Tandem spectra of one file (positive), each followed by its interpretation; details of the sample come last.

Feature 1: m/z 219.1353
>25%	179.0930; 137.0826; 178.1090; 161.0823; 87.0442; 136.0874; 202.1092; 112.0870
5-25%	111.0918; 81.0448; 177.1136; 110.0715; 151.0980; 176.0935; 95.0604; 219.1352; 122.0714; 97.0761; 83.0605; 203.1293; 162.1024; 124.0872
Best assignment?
The ion is C10H15N6+. tR 465 s.
Peaks:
- 219.1352 C10H15N6+ (precursor)
- 202.1092 C10H12N5+ loss of NH3
- 178.1090 C8H12N5+ loss of C2H3N
- 176.0935 C8H10N5+ loss of C2H5N
- 162.1024 C9H12N3+ loss of CH3N3
- 161.0823 C8H9N4+ loss of C2H6N2
- 151.0980 C7H11N4+ loss of C3H4N2
- 137.0826 C6H9N4+ loss of C4H6N2
- 136.0874 C7H10N3+ loss of C3H5N3
- 124.0872 C6H10N3+ loss of C4H5N3
- 122.0714 C6H8N3+ loss of C4H7N3
- 112.0870 C5H10N3+ loss of C5H5N3
- 111.0918 C6H11N2+ loss of C4H4N4
- 110.0715 C5H8N3+ loss of C5H7N3
- 97.0761 C5H9N2+ loss of C5H6N4
- 95.0604 C5H7N2+ loss of C5H8N4
- 83.0605 C4H7N2+ loss of C6H8N4
- 81.0448 C4H5N2+ loss of C6H10N4

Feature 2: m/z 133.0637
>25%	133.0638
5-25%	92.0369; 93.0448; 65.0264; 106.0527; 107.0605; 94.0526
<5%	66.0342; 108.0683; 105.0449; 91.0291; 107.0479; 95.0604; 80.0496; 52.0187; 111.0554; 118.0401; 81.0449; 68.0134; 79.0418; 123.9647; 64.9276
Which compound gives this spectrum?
Neutral losses: HCN to 106.0527. Low-mass fragments fit 118.0401 C6H4N3+, 105.0449 C6H5N2+, 93.0448 C5H5N2+, 91.0291 C5H3N2+, 66.0342 C4H4N+. No formula scored well. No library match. tR 457 s.

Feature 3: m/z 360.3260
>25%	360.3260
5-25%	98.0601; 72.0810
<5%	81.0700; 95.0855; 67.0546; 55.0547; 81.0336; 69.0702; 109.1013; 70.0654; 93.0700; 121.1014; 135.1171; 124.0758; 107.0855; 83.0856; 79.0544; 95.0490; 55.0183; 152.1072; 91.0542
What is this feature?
A weak lead: FA 20:3 amide of pyrrolidine, C24H41NO, [M+H]+. tR 456 s.
Peaks:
- 360.3260 C24H42NO+ (precursor)
- 152.1072 C9H14NO+
- 135.1171 C10H15+
- 124.0758 C7H10NO+
- 121.1014 C9H13+
- 109.1013 C8H13+
- 107.0855 C8H11+
- 98.0601 C5H8NO+
- 95.0855 C7H11+
- 95.0490 C6H7O+
- 93.0700 C7H9+
- 91.0542 C7H7+
- 83.0856 C6H11+
- 81.0700 C6H9+
- 81.0336 C5H5O+
- 79.0544 C6H7+
- 72.0810 C4H10N+
- 70.0654 C4H8N+
- 69.0702 C5H9+
- 67.0546 C5H7+
- 55.0547 C4H7+
- 55.0183 C3H3O+

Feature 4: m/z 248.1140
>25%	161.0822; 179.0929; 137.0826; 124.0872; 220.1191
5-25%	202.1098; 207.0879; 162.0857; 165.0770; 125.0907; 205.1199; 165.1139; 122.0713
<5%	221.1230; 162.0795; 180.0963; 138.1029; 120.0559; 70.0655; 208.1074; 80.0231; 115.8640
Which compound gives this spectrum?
Tentative composition C11H14N5O2+. tR 456 s.
Peaks:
- 220.1191 C10H14N5O+ loss of CO
- 207.0879 C9H11N4O2+ loss of C2H3N
- 202.1098 C10H12N5+ loss of CH2O2
- 179.0929 C8H11N4O+ loss of C3H3NO
- 165.1139 C8H13N4+ loss of C3HNO2
- 165.0770 C7H9N4O+ loss of C4H5NO
- 161.0822 C8H9N4+ loss of C3H5NO2
- 137.0826 C6H9N4+ loss of C5H5NO2
- 124.0872 C6H10N3+ loss of C5H4N2O2
- 122.0713 C6H8N3+ loss of C5H6N2O2

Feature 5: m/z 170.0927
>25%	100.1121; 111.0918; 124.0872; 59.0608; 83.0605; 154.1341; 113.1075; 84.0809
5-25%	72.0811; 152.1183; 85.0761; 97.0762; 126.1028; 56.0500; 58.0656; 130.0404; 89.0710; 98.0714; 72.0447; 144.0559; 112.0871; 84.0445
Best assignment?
C7H12N3O2+; most likely C7H11N3O2 as [M+H]+. No structure assigned. tR 460 s.
Ranked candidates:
- 1-Methyl-L-histidine, Cn1cnc(CC(N)C(=O)O)c1 as [M+H]+, p=0.06
- 3-methylhistidine, C[n+]1c[nH]cc1CC(N)C(=O)O as [M+H]+, p=0.06
- 2-(1H-imidazol-5-ylmethylamino)propanoic acid, CC(NCc1cnc[nH]1)C(=O)O as [M+H]+, p=0.04
- not listed, p=0.84
Peaks:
- 126.1028 C6H12N3+ loss of CO2
- 124.0872 C6H10N3+ loss of CH2O2
- 112.0871 C5H10N3+ loss of C2H2O2
- 111.0918 C6H11N2+ loss of CHNO2
- 98.0714 C4H8N3+ loss of C3H4O2
- 97.0762 C5H9N2+ loss of C2H3NO2
- 89.0710 C3H9N2O+ loss of C4H3NO
- 85.0761 C4H9N2+ loss of C3H3NO2
- 84.0809 C5H10N+ loss of C2H2N2O2
- 84.0445 C4H6NO+ loss of C3H6N2O
- 83.0605 C4H7N2+ loss of C3H5NO2
- 72.0811 C4H10N+ loss of C3H2N2O2
- 72.0447 C3H6NO+ loss of C4H6N2O
- 59.0608 C2H7N2+ loss of C5H5NO2
- 58.0656 C3H8N+ loss of C4H4N2O2
- 56.0500 C3H6N+ loss of C4H6N2O2

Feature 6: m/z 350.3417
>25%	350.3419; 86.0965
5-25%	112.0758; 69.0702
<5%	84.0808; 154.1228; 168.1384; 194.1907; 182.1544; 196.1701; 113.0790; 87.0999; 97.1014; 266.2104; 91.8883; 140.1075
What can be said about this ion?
C23H44NO+; most likely C23H43NO as [M+H]+. No structure assigned. Likely class: Piperidines. tR 461 s.
Peaks:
- 350.3419 C23H44NO+ (precursor)
- 196.1701 C12H22NO+ loss of C11H22
- 194.1907 C13H24N+ loss of C10H20O
- 182.1544 C11H20NO+ loss of C12H24
- 168.1384 C10H18NO+ loss of C13H26
- 154.1228 C9H16NO+ loss of C14H28
- 112.0758 C6H10NO+
- 86.0965 C5H12N+
- 84.0808 C5H10N+
- 69.0702 C5H9+

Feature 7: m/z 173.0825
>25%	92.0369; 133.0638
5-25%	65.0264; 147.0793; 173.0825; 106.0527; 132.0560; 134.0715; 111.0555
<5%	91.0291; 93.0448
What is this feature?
Tentative composition C9H9N4+. May be an in-source fragment. tR 471 s.
Peaks:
- 173.0825 C9H9N4+ (precursor)
- 147.0793 C8H9N3+•
- 134.0715 C7H8N3+ loss of C2HN
- 133.0638 C7H7N3+•
- 132.0560 C7H6N3+ loss of C2H3N
- 106.0527 C6H6N2+•
- 92.0369 C5H4N2+•
- 91.0291 C5H3N2+ loss of C4H6N2
- 65.0264 C4H3N+•

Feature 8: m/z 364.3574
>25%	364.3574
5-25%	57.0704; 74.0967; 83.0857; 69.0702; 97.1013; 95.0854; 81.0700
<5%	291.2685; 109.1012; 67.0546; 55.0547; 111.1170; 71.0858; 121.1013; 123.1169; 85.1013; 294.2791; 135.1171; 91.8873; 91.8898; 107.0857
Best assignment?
A weak lead: FA 20:2 amide of isobutylamine, C24H45NO, [M+H]+. tR 455 s.
Peaks:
- 364.3574 C24H46NO+ (precursor)
- 294.2791 C19H36NO+ loss of C5H10
- 291.2685 C20H35O+ loss of C4H11N
- 135.1171 C10H15+
- 123.1169 C9H15+
- 121.1013 C9H13+
- 111.1170 C8H15+
- 109.1012 C8H13+
- 107.0857 C8H11+
- 97.1013 C7H13+
- 95.0854 C7H11+
- 85.1013 C6H13+
- 83.0857 C6H11+
- 81.0700 C6H9+
- 74.0967 C4H12N+
- 71.0858 C5H11+
- 69.0702 C5H9+
- 67.0546 C5H7+
- 57.0704 C4H9+
- 55.0547 C4H7+

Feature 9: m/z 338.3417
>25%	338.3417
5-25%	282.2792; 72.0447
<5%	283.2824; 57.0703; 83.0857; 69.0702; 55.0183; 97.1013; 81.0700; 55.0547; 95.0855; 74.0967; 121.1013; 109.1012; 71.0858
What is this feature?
A weak lead: FA 18:1 amide of isobutylamine, C22H43NO, [M+H]+. tR 452 s.
Peaks:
- 338.3417 C22H44NO+ (precursor)
- 282.2792 C18H36NO+ loss of C4H8
- 97.1013 C7H13+
- 95.0855 C7H11+
- 83.0857 C6H11+
- 81.0700 C6H9+
- 74.0967 C4H12N+
- 72.0447 C3H6NO+
- 69.0702 C5H9+
- 57.0703 C4H9+
- 55.0547 C4H7+
- 55.0183 C3H3O+

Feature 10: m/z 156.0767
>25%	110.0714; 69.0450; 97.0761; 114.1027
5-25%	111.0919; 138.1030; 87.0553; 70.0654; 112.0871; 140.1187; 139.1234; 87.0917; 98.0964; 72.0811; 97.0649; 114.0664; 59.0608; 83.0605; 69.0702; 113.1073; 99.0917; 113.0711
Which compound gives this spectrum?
[M+H]+ of C6H9N3O2; best candidate, uncertain: histidine, NC(Cc1c[nH]cn1)C(=O)O. tR 466 s.
Ranked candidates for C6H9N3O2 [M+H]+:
- histidine, NC(Cc1c[nH]cn1)C(=O)O, p=0.62
- not listed, p=0.38
Peaks:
- 114.0664 C4H8N3O+ loss of C2H2O
- 113.0711 C5H9N2O+ loss of HNCO
- 112.0871 C5H10N3+ loss of CO2
- 110.0714 C5H8N3+ loss of CH2O2
- 97.0761 C5H9N2+ loss of CHNO2
- 87.0553 C3H7N2O+ loss of C3H3NO
- 83.0605 C4H7N2+ loss of C2H3NO2
- 72.0811 C4H10N+ loss of C2N2O2
- 70.0654 C4H8N+ loss of C2H2N2O2
- 69.0702 C5H9+ loss of CHN3O2
- 69.0450 C3H5N2+ loss of C3H5NO2
- 59.0608 C2H7N2+ loss of C4H3NO2

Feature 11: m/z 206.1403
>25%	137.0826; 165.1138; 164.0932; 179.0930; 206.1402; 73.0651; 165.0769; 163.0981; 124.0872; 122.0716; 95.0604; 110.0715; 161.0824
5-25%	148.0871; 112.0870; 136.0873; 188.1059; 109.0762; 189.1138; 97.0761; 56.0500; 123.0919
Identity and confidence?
Tentative composition C10H16N5+. tR 457 s.
Peaks:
- 206.1402 C10H16N5+ (precursor)
- 189.1138 C10H13N4+ loss of NH3
- 188.1059 C10H12N4+•
- 165.1138 C8H13N4+ loss of C2H3N
- 164.0932 C7H10N5+ loss of C3H6
- 163.0981 C8H11N4+ loss of C2H5N
- 161.0824 C8H9N4+ loss of C2H7N
- 148.0871 C8H10N3+ loss of C2H6N2
- 137.0826 C6H9N4+ loss of C4H7N
- 136.0873 C7H10N3+ loss of C3H6N2
- 124.0872 C6H10N3+ loss of C4H6N2
- 123.0919 C7H11N2+ loss of C3H5N3
- 122.0716 C6H8N3+ loss of C4H8N2
- 112.0870 C5H10N3+ loss of C5H6N2
- 110.0715 C5H8N3+ loss of C5H8N2
- 109.0762 C6H9N2+ loss of C4H7N3
- 97.0761 C5H9N2+ loss of C5H7N3
- 95.0604 C5H7N2+ loss of C5H9N3
- 56.0500 C3H6N+ loss of C7H10N4

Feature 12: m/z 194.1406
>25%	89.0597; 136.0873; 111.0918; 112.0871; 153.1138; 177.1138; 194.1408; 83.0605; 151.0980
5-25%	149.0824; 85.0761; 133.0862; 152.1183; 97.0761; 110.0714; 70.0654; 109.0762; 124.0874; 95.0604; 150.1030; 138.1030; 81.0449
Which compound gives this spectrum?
The ion is C9H16N5+. This scan alone may not settle the call. tR 467 s.
Peaks:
- 194.1408 C9H16N5+ (precursor)
- 153.1138 C7H13N4+ loss of C2H3N
- 152.1183 C8H14N3+ loss of CH2N2
- 151.0980 C7H11N4+ loss of C2H5N
- 150.1030 C8H12N3+ loss of CH4N2
- 149.0824 C7H9N4+ loss of C2H7N
- 138.1030 C7H12N3+ loss of C2H4N2
- 136.0873 C7H10N3+ loss of C2H6N2
- 124.0874 C6H10N3+ loss of C3H6N2
- 112.0871 C5H10N3+ loss of C4H6N2
- 111.0918 C6H11N2+ loss of C3H5N3
- 110.0714 C5H8N3+ loss of C4H8N2
- 109.0762 C6H9N2+ loss of C3H7N3
- 97.0761 C5H9N2+ loss of C4H7N3
- 95.0604 C5H7N2+ loss of C4H9N3
- 85.0761 C4H9N2+ loss of C5H7N3
- 83.0605 C4H7N2+ loss of C5H9N3
- 81.0449 C4H5N2+ loss of C5H11N3
- 70.0654 C4H8N+ loss of C5H8N4

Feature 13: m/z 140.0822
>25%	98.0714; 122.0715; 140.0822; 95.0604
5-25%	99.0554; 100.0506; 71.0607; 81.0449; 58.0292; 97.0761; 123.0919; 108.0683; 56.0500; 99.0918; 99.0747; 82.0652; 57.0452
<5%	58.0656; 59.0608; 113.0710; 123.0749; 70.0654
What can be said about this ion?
C6H10N3O+; most likely C6H9N3O as [M+H]+. No structure assigned. tR 476 s.
Peaks:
- 140.0822 C6H10N3O+ (precursor)
- 122.0715 C6H8N3+ loss of H2O
- 113.0710 C5H9N2O+ loss of HCN
- 100.0506 C3H6N3O+ loss of C3H4
- 99.0554 C4H7N2O+ loss of C2H3N
- 98.0714 C4H8N3+ loss of C2H2O
- 97.0761 C5H9N2+ loss of HNCO
- 95.0604 C5H7N2+ loss of CH3NO
- 82.0652 C5H8N+ loss of CH2N2O
- 81.0449 C4H5N2+ loss of C2H5NO
- 71.0607 C3H7N2+ loss of C3H3NO
- 59.0608 C2H7N2+ loss of C4H3NO
- 58.0656 C3H8N+ loss of C3H2N2O
- 58.0292 C2H4NO+ loss of C4H6N2
- 57.0452 C2H5N2+ loss of C4H5NO
- 56.0500 C3H6N+ loss of C3H4N2O

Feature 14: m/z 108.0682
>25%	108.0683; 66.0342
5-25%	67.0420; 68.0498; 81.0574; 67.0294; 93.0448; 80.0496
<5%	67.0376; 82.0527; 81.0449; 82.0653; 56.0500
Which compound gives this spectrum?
Neutral losses: HCN to 81.0574. Low-mass fragments fit 93.0448 C5H5N2+, 80.0496 C5H6N+, 68.0498 C4H6N+, 67.0294 C3H3N2+, 66.0342 C4H4N+. No formula scored well. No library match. tR 475 s.

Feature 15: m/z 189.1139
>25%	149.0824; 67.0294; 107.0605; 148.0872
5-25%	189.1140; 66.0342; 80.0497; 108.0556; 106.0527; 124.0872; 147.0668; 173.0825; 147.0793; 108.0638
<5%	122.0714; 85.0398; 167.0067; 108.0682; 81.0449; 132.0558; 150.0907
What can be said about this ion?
Tentative composition C10H13N4+. tR 458 s.
Peaks:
- 189.1140 C10H13N4+ (precursor)
- 173.0825 C9H9N4+ loss of CH4
- 149.0824 C7H9N4+ loss of C3H4
- 148.0872 C8H10N3+ loss of C2H3N
- 147.0668 C7H7N4+ loss of C3H6
- 124.0872 C6H10N3+ loss of C4H3N
- 122.0714 C6H8N3+ loss of C4H5N
- 108.0556 C5H6N3+ loss of C5H7N
- 107.0605 C6H7N2+ loss of C4H6N2
- 80.0497 C5H6N+ loss of C5H7N3
- 67.0294 C3H3N2+ loss of C7H10N2
- 66.0342 C4H4N+ loss of C6H9N3

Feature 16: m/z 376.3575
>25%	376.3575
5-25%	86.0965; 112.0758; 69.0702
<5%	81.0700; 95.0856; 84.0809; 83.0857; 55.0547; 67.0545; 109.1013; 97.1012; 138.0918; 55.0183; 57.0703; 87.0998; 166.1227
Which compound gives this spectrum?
A weak lead: FA 20:2 amide of piperidine, C25H45NO, [M+H]+. tR 476 s.
Peaks:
- 376.3575 C25H46NO+ (precursor)
- 138.0918 C8H12NO+
- 112.0758 C6H10NO+
- 109.1013 C8H13+
- 97.1012 C7H13+
- 95.0856 C7H11+
- 86.0965 C5H12N+
- 84.0809 C5H10N+
- 83.0857 C6H11+
- 81.0700 C6H9+
- 69.0702 C5H9+
- 67.0545 C5H7+
- 57.0703 C4H9+
- 55.0547 C4H7+
- 55.0183 C3H3O+

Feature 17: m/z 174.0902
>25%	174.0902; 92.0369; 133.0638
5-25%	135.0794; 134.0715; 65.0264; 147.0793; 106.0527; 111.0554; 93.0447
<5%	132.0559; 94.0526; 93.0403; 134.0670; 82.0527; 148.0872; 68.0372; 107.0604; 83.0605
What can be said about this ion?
Neutral losses: HCN to 147.0793. Low-mass fragments fit 134.0715 C7H8N3+, 132.0559 C7H6N3+. No formula scored well. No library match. tR 450 s.

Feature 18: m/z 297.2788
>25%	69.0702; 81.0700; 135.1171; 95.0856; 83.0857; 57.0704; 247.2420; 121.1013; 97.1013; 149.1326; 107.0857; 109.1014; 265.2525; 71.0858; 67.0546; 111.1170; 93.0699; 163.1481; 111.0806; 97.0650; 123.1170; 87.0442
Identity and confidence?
A weak lead: FA 18:1 methyl ester, C19H36O2, [M+H]+. tR 461 s.
Peaks:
- 265.2525 C18H33O+ loss of CH4O
- 247.2420 C18H31+ loss of CH6O2
- 163.1481 C12H19+ loss of C7H18O2
- 149.1326 C11H17+ loss of C8H20O2
- 135.1171 C10H15+ loss of C9H22O2
- 123.1170 C9H15+ loss of C10H22O2
- 121.1013 C9H13+ loss of C10H24O2
- 111.1170 C8H15+ loss of C11H22O2
- 111.0806 C7H11O+ loss of C12H26O
- 109.1014 C8H13+ loss of C11H24O2
- 107.0857 C8H11+ loss of C11H26O2
- 97.1013 C7H13+
- 97.0650 C6H9O+
- 95.0856 C7H11+
- 93.0699 C7H9+
- 87.0442 C4H7O2+
- 83.0857 C6H11+
- 81.0700 C6H9+
- 71.0858 C5H11+
- 69.0702 C5H9+
- 67.0546 C5H7+
- 57.0704 C4H9+

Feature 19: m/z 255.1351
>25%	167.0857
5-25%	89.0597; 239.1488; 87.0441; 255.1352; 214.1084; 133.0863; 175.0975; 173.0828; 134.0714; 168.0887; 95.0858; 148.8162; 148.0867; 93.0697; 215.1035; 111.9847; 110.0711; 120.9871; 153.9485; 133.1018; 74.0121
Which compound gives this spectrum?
The ion is C13H15N6+. This ion alone may not settle the call. Some main peaks are unassigned, so the spectrum may be mixed. tR 460 s.

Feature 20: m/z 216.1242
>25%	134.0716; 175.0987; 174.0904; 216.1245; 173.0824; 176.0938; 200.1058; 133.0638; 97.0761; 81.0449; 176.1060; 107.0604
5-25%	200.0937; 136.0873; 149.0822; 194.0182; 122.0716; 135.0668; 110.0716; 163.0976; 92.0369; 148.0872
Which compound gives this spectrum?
The ion is C11H14N5+. This scan alone may not settle the call. tR 458 s.
Peaks:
- 216.1245 C11H14N5+ (precursor)
- 200.1058 C11H12N4+•
- 200.0937 C10H10N5+ loss of CH4
- 176.1060 C9H12N4+•
- 176.0938 C8H10N5+ loss of C3H4
- 175.0987 C9H11N4+ loss of C2H3N
- 174.0904 C9H10N4+•
- 173.0824 C9H9N4+ loss of C2H5N
- 163.0976 C8H11N4+ loss of C3H3N
- 149.0822 C7H9N4+ loss of C4H5N
- 148.0872 C8H10N3+ loss of C3H4N2
- 136.0873 C7H10N3+ loss of C4H4N2
- 135.0668 C6H7N4+ loss of C5H7N
- 134.0716 C7H8N3+ loss of C4H6N2
- 133.0638 C7H7N3+•
- 122.0716 C6H8N3+ loss of C5H6N2
- 110.0716 C5H8N3+ loss of C6H6N2
- 107.0604 C6H7N2+ loss of C5H7N3
- 97.0761 C5H9N2+ loss of C6H5N3
- 92.0369 C5H4N2+•
- 81.0449 C4H5N2+ loss of C7H9N3

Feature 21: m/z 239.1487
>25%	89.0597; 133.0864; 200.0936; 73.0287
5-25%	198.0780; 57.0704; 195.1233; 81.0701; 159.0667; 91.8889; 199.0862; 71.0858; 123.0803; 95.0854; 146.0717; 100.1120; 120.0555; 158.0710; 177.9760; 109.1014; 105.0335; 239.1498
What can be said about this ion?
[M+H]+ of C10H22O6; a weak lead is pentaethylene glycol, OCCOCCOCCOCCOCCO or something close to it. This scan alone may not settle the call. tR 453 s.
Ranked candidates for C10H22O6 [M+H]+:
- pentaethylene glycol, OCCOCCOCCOCCOCCO, p=0.39
- not listed, p=0.61
Peaks:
- 239.1498 C10H23O6+ (precursor)
- 195.1233 C8H19O5+ loss of C2H4O
- 133.0864 C6H13O3+ loss of C4H10O3
- 123.0803 C8H11O+ loss of C2H12O5
- 109.1014 C8H13+ loss of C2H10O6
- 105.0335 C7H5O+ loss of C3H18O5
- 95.0854 C7H11+ loss of C3H12O6
- 89.0597 C4H9O2+ loss of C6H14O4
- 81.0701 C6H9+ loss of C4H14O6
- 73.0287 C3H5O2+ loss of C7H18O4
- 71.0858 C5H11+ loss of C5H12O6
- 57.0704 C4H9+ loss of C6H14O6

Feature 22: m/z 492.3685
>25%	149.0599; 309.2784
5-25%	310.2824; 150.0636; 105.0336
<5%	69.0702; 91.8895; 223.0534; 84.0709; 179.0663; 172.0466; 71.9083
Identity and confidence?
[M+NH4]+ of C29H46O5; probably 2-[2-[(Z)-octadec-9-enoyl]oxyethoxy]ethyl benzoate, CCCCCCCCC=CCCCCCCCC(=O)OCCOCCOC(=O)c1ccccc1 or a near isomer. Likely class: Benzene and substituted derivatives. tR 467 s.
Ranked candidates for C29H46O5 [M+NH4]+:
- 2-[2-[(Z)-octadec-9-enoyl]oxyethoxy]ethyl benzoate, CCCCCCCCC=CCCCCCCCC(=O)OCCOCCOC(=O)c1ccccc1, p=0.72
- not listed, p=0.28
Peaks:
- 309.2784 C20H37O2+ loss of C9H13NO3
- 149.0599 C9H9O2+
- 105.0336 C7H5O+
- 69.0702 C5H9+

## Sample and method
Organism or sample type: Homo sapiens
MS platform: Q Exactive
Study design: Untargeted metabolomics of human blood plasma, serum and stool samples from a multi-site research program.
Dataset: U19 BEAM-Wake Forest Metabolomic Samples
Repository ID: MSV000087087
